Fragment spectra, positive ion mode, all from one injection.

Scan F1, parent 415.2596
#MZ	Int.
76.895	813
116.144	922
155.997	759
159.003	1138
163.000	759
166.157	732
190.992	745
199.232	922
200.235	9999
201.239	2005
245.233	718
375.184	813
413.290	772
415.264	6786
Low-mass fragments fit 116.144 C7H18N+. No confident formula. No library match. tR 706 s.

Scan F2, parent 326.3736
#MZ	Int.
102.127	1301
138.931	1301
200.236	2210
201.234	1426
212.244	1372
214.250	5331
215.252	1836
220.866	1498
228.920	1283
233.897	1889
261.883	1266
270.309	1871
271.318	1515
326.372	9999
Neutral losses: C4H8 to 270.309. Low-mass fragments fit 102.127 C6H16N+. No confident formula. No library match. tR 684 s.

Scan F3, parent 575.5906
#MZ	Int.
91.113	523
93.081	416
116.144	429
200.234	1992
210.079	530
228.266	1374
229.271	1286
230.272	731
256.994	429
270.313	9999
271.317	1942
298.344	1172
Tentative formulas, best first: C38H75N2O+, score 0.11. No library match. tR 720 s.

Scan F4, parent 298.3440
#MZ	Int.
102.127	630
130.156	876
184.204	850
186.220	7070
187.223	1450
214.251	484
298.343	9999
Low-mass fragments fit 102.127 C6H16N+. Tentative formulas, best first: C20H44N+, score 0.21. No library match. tR 702 s.

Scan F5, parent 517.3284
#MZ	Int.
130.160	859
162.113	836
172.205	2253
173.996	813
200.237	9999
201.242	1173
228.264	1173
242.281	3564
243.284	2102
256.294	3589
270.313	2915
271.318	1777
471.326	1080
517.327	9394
Neutral losses: CH2O2 to 471.326. Low-mass fragments fit 172.205 C11H26N+, 130.160 C8H20N+. No confident formula. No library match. tR 817 s.

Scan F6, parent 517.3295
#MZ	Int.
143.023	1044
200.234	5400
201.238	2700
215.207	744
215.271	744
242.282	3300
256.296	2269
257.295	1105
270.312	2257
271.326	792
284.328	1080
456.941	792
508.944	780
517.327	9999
No confident formula. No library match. tR 691 s.

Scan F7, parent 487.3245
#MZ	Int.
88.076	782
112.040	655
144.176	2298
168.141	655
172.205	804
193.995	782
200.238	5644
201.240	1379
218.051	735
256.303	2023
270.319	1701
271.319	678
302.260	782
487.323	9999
Low-mass fragments fit 172.205 C11H26N+, 144.176 C9H22N+, 88.076 C4H10NO+. No confident formula. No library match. tR 627 s.

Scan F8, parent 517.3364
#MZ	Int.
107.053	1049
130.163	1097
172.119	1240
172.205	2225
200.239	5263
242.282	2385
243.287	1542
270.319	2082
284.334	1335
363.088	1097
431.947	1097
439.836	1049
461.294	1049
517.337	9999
Low-mass fragments fit 172.205 C11H26N+. No confident formula. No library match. tR 614 s.

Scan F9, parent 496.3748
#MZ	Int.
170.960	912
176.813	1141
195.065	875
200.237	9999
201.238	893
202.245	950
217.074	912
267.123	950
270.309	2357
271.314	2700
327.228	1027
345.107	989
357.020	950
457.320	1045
Tentative formulas, best first: C25H55NO6P+, score 0.10. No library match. tR 823 s.

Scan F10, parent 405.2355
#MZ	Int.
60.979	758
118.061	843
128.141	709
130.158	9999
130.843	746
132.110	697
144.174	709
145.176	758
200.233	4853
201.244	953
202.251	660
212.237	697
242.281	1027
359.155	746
Low-mass fragments fit 144.174 C9H22N+, 130.158 C8H20N+. No confident formula. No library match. tR 784 s.

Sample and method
Source given for the study: environmental samples
Instrument: maXis
Preparation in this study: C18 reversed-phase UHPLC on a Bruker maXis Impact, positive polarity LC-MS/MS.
Setting: cave
Material: bacterial isolate
Data set: Cave Bacteria Metabolic Profiling
Tags: Cave Bacteria
